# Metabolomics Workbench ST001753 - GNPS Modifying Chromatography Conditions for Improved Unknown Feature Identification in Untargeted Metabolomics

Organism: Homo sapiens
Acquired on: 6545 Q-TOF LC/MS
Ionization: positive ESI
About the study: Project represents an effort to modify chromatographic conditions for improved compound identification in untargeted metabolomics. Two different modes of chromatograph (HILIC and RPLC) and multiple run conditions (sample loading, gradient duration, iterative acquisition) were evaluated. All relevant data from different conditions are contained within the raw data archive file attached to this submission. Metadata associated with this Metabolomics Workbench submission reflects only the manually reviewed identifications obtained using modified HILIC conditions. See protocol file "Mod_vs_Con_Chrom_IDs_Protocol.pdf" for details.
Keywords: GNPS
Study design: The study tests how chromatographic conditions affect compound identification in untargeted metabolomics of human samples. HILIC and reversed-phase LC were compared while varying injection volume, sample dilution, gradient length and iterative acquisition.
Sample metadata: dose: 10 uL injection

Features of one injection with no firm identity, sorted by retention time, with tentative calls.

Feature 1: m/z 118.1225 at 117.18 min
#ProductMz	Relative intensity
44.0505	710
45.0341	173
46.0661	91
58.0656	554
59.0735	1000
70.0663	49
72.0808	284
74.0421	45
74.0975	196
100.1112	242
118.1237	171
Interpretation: Losses from the precursor: H2O to 100.1112, C2H6O to 72.0808. [M+H]+ of C6H15NO, probably N,N-Diethylethanolamine, CCN(CC)CCO. Class: Organonitrogen compounds.
Possible structures for C6H15NO [M+H]+ (probability): N,N-Diethylethanolamine, CCN(CC)CCO 0.80; none of these 0.20

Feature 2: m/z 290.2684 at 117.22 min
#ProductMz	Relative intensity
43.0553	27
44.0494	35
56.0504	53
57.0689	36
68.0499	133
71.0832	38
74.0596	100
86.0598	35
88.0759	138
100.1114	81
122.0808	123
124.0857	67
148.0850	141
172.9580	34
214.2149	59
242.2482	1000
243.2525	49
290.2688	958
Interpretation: C16H36NO3+; most likely C16H35NO3 as [M+H]+. No structure assigned.
Possible structures for C16H35NO3 [M+H]+ (probability): N,N-bis(2-hydroxyethyl)dodecan-1-amine oxide, CCCCCCCCCCCC[N+]([O-])(CCO)CCO 0.46; none of these 0.54

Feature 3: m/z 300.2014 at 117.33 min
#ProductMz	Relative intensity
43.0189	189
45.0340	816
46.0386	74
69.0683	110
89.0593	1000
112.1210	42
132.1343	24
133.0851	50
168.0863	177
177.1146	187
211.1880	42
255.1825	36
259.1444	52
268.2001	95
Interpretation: [M+NH4]+ of C12H26O7, probably Hexaethylene glycol, OCCOCCOCCOCCOCCOCCO.
Possible structures for C12H26O7 [M+NH4]+ (probability): Hexaethylene glycol, OCCOCCOCCOCCOCCOCCO 0.87; none of these 0.13

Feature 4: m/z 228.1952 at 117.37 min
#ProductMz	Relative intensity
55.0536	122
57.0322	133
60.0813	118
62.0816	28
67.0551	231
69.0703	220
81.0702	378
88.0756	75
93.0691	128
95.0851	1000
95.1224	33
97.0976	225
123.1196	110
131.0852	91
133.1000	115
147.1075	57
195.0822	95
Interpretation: Peaks explained: 95.0851 C7H11+, 81.0702 C6H9+, 69.0703 C5H9+, 67.0551 C5H7+. C13H26NO2+; most likely C13H22O2 as [M+NH4]+. No structure assigned.

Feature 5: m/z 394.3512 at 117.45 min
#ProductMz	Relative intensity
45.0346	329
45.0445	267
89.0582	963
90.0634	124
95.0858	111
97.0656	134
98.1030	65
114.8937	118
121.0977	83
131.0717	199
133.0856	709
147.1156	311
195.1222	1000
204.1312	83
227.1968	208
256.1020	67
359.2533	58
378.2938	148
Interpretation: C21H48NO5+; most likely C21H44O5 as [M+NH4]+. No structure assigned. Class: Organooxygen compounds. A better scan would help confirm this.
Possible structures for C21H44O5 [M+NH4]+ (probability): 2-[2-[2-(2-tridecoxyethoxy)ethoxy]ethoxy]ethanol, CCCCCCCCCCCCCOCCOCCOCCOCCO 0.10; 2-[2-[2-(2-tridecan-7-yloxyethoxy)ethoxy]ethoxy]ethanol, CCCCCCC(CCCCCC)OCCOCCOCCOCCO 0.05; CCCCCCCCCCCC(C)OCCOCCOCCOCCO (in silico) 0.04; none of these 0.81

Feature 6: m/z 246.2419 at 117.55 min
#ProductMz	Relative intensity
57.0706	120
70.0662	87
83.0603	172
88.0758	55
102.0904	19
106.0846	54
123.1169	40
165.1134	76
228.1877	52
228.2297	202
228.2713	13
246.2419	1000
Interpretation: Assigned ions: 123.1169 C9H15+, 88.0758 C4H10NO+, 70.0662 C4H8N+, 57.0706 C4H9+. C14H32NO2+; most likely C14H31NO2 as [M+H]+. No structure assigned.

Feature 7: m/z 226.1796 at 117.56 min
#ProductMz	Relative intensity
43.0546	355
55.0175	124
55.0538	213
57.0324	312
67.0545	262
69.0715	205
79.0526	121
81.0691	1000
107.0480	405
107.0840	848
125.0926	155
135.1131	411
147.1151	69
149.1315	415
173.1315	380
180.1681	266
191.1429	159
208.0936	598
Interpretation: Losses from the precursor: H2O + NH3 to 191.1429. Tentative composition C13H24NO2+.

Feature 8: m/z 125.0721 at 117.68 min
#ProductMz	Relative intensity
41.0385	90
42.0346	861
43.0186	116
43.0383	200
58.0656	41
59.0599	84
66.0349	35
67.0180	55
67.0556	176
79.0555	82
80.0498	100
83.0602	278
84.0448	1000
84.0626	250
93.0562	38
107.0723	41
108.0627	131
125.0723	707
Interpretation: Losses from the precursor: CH3NO to 80.0498. Low-mass fragments fit 84.0448 C4H6NO+, 83.0602 C4H7N2+, 80.0498 C5H6N+, 43.0186 C2H3O+, 42.0346 C2H4N+. Often a marker: 84.0448 (glutamate or glutamine fragment); isomers are possible.

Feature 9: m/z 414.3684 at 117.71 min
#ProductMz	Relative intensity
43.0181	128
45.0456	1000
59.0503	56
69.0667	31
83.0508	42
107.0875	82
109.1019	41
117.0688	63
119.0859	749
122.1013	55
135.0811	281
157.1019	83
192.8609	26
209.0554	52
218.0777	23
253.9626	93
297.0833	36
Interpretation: Formula candidates: C23H48N3O3+ (62% of fragment height). If right, neutral C23H47N3O3, [M+H]+. If C23H48N3O3+: fragment formulas: 157.1019 C12H13+, 135.0811 C9H11O+, 119.0859 C9H11+, 117.0688 C9H9+, 59.0503 C3H7O+, 43.0181 C2H3O+.

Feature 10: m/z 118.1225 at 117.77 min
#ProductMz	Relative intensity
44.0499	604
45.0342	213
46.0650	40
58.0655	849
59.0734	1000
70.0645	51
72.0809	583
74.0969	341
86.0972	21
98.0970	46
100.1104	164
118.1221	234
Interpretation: Losses from the precursor: C2H6O to 72.0809. [M+H]+ of C6H15NO, probably N,N-Diethylethanolamine, CCN(CC)CCO. Class: Organonitrogen compounds.
Possible structures for C6H15NO [M+H]+ (probability): N,N-Diethylethanolamine, CCN(CC)CCO 0.80; none of these 0.20

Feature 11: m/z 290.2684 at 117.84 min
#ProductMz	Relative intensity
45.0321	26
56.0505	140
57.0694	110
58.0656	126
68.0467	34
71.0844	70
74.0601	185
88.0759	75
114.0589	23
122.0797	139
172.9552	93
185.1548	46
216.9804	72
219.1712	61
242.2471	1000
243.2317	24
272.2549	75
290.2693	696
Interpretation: Fragments: 242.2471 C15H32NO+, 74.0601 C3H8NO+. [M+H]+ of C16H35NO3; a weak lead is N,N-bis(2-hydroxyethyl)dodecan-1-amine oxide, CCCCCCCCCCCC[N+]([O-])(CCO)CCO or something close to it. Class: Organonitrogen compounds.
Possible structures for C16H35NO3 [M+H]+ (probability): N,N-bis(2-hydroxyethyl)dodecan-1-amine oxide, CCCCCCCCCCCC[N+]([O-])(CCO)CCO 0.30; none of these 0.70

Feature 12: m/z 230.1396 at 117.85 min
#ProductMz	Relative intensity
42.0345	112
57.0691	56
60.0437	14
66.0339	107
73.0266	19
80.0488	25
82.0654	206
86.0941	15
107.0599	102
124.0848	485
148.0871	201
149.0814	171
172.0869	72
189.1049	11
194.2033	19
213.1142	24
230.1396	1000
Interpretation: Main product ions: 149.0814 C7H9N4+, 148.0871 C8H10N3+, 107.0599 C6H7N2+, 82.0654 C5H8N+, 66.0339 C4H4N+, 42.0345 C2H4N+. Ion formula C12H16N5+; adduct and structure open. Class: Diazines.

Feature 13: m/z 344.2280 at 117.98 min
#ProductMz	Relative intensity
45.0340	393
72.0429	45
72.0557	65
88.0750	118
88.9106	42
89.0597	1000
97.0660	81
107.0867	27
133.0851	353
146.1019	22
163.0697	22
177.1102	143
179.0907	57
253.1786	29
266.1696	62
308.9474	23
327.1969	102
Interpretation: Likely heptaethylene glycol, OCCOCCOCCOCCOCCOCCOCCO or a close isomer (C14H30O8, [M+NH4]+). Class: Organooxygen compounds.
Possible structures for C14H30O8 [M+NH4]+ (probability): heptaethylene glycol, OCCOCCOCCOCCOCCOCCOCCO 0.44; none of these 0.56

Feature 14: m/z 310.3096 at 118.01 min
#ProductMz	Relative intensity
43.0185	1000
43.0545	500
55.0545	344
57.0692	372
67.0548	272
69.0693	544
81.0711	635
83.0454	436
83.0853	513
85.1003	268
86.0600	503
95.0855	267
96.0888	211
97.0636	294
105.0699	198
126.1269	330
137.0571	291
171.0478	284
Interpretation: Assigned ions: 86.0600 C4H8NO+, 83.0853 C6H11+, 81.0711 C6H9+, 69.0693 C5H9+, 43.0545 C3H7+, 43.0185 C2H3O+. Tentative composition C20H40NO+.

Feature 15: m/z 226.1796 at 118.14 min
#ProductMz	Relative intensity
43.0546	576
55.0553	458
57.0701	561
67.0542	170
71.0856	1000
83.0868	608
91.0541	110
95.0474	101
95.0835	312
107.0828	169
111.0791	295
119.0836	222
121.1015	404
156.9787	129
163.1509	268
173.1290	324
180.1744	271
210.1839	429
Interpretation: Losses from the precursor: CH2O2 to 180.1744. Assigned ions: 83.0868 C6H11+, 71.0856 C5H11+, 57.0701 C4H9+, 43.0546 C3H7+. C13H24NO2+; most likely C13H23NO2 as [M+H]+. No structure assigned.

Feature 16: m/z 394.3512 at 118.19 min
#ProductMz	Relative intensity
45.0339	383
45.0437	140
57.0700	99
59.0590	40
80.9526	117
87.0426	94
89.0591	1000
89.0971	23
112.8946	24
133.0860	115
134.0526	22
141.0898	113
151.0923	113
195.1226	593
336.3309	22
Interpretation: C21H48NO5+; most likely C21H44O5 as [M+NH4]+. No structure assigned. Class: Organooxygen compounds. A better scan would help confirm this.
Possible structures for C21H44O5 [M+NH4]+ (probability): 2-[2-[2-(2-tridecoxyethoxy)ethoxy]ethoxy]ethanol, CCCCCCCCCCCCCOCCOCCOCCOCCO 0.10; 2-[2-[2-(2-tridecan-7-yloxyethoxy)ethoxy]ethoxy]ethanol, CCCCCCC(CCCCCC)OCCOCCOCCOCCO 0.05; CCCCCCCCCCCC(C)OCCOCCOCCOCCO (in silico) 0.04; none of these 0.81

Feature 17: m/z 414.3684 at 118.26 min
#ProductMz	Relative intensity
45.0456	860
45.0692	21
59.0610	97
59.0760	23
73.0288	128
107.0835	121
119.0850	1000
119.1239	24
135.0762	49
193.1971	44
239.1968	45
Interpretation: Low-mass fragments fit 73.0288 C3H5O2+, 59.0610 C2H7N2+. Formula candidates: C23H48N3O3+ (65% of fragment height). If right, neutral C23H47N3O3, [M+H]+.

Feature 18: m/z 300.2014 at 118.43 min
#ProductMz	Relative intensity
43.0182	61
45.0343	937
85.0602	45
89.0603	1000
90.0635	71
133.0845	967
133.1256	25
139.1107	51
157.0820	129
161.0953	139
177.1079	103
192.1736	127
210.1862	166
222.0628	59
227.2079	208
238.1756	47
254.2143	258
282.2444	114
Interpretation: Main product ions: 161.0953 C11H13O+, 133.0845 C6H13O3+, 89.0603 C4H9O2+, 45.0343 C2H5O+. [M+NH4]+ of C12H26O7, probably Hexaethylene glycol, OCCOCCOCCOCCOCCOCCO.
Possible structures for C12H26O7 [M+NH4]+ (probability): Hexaethylene glycol, OCCOCCOCCOCCOCCOCCO 0.87; none of these 0.13

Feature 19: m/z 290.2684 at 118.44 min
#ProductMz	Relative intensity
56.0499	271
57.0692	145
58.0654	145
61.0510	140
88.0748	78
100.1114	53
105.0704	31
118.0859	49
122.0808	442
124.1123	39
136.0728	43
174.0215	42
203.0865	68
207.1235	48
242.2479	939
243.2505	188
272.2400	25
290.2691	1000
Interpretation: [M+H]+ of C16H35NO3; a weak lead is N,N-bis(2-hydroxyethyl)dodecan-1-amine oxide, CCCCCCCCCCCC[N+]([O-])(CCO)CCO or something close to it. Class: Organonitrogen compounds.
Possible structures for C16H35NO3 [M+H]+ (probability): N,N-bis(2-hydroxyethyl)dodecan-1-amine oxide, CCCCCCCCCCCC[N+]([O-])(CCO)CCO 0.29; none of these 0.71

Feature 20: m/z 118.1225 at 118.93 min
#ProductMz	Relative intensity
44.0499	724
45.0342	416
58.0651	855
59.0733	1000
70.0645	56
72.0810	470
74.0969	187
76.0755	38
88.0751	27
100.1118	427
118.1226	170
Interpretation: Losses from the precursor: H2O to 100.1118, C2H6O to 72.0810. Assigned ions: 100.1118 C6H14N+, 72.0810 C4H10N+, 58.0651 C3H8N+, 44.0499 C2H6N+. [M+H]+ of C6H15NO, probably N,N-Diethylethanolamine, CCN(CC)CCO. Class: Organonitrogen compounds.
Possible structures for C6H15NO [M+H]+ (probability): N,N-Diethylethanolamine, CCN(CC)CCO 0.80; none of these 0.20

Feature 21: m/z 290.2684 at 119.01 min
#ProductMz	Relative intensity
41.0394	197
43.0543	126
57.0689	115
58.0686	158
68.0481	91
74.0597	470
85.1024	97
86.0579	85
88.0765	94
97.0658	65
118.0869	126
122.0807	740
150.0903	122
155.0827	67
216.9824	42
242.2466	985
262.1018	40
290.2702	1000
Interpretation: [M+H]+ of C16H35NO3; a weak lead is N,N-bis(2-hydroxyethyl)dodecan-1-amine oxide, CCCCCCCCCCCC[N+]([O-])(CCO)CCO or something close to it. Class: Organonitrogen compounds.
Possible structures for C16H35NO3 [M+H]+ (probability): N,N-bis(2-hydroxyethyl)dodecan-1-amine oxide, CCCCCCCCCCCC[N+]([O-])(CCO)CCO 0.53; none of these 0.47

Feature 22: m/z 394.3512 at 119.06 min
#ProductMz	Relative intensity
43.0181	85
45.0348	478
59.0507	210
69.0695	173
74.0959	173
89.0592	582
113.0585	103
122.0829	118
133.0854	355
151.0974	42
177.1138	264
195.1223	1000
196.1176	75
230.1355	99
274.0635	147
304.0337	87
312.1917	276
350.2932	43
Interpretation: C21H48NO5+; most likely C21H44O5 as [M+NH4]+. No structure assigned. A better scan would help confirm this.
Possible structures for C21H44O5 [M+NH4]+ (probability): 2-[2-[2-(2-tridecoxyethoxy)ethoxy]ethoxy]ethanol, CCCCCCCCCCCCCOCCOCCOCCOCCO 0.11; none of these 0.89

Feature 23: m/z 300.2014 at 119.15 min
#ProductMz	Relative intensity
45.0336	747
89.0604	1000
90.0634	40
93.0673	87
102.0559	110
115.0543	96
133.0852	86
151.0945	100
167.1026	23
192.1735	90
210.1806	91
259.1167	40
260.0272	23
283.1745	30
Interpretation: [M+NH4]+ of C12H26O7, probably Hexaethylene glycol, OCCOCCOCCOCCOCCOCCO.
Possible structures for C12H26O7 [M+NH4]+ (probability): Hexaethylene glycol, OCCOCCOCCOCCOCCOCCO 0.88; none of these 0.12

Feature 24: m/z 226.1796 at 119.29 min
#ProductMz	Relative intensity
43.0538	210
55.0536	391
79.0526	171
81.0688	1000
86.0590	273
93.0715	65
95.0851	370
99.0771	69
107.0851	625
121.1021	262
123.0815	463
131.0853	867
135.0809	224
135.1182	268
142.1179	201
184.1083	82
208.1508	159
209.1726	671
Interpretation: Tentative composition C13H24NO2+.

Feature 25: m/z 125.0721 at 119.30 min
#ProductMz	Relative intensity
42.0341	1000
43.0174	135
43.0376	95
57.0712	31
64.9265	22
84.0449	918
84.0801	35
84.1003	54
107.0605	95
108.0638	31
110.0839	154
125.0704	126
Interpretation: Low-mass fragments fit 84.0449 C4H6NO+, 43.0174 C2H3O+, 42.0341 C2H4N+. Often a marker: 84.0449 (glutamate or glutamine fragment); isomers are possible.
